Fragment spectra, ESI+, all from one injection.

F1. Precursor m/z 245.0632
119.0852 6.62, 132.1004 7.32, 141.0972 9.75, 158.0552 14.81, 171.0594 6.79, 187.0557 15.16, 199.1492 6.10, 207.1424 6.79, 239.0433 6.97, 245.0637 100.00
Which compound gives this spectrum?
By mass alone: 119.0852 C9H11+. Retention 1.0 min.

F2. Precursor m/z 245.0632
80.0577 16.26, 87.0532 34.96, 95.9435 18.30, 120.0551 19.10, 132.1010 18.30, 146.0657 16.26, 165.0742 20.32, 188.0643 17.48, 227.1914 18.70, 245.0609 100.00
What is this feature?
By mass alone: 120.0551 C6H6N3+. Retention 0.9 min.

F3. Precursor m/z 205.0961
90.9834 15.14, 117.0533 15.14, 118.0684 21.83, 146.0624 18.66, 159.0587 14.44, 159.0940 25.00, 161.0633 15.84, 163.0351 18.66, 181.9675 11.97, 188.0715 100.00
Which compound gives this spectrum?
Ion formula C11H13N2O2+; adduct and structure open. A better scan would help confirm this. Retention 0.9 min.

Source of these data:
Species: Homo sapiens
Instrument: maXis
Material: feces (swab extract)
Extract: 90% ethanol
Project: AMG 500 09202016
Repository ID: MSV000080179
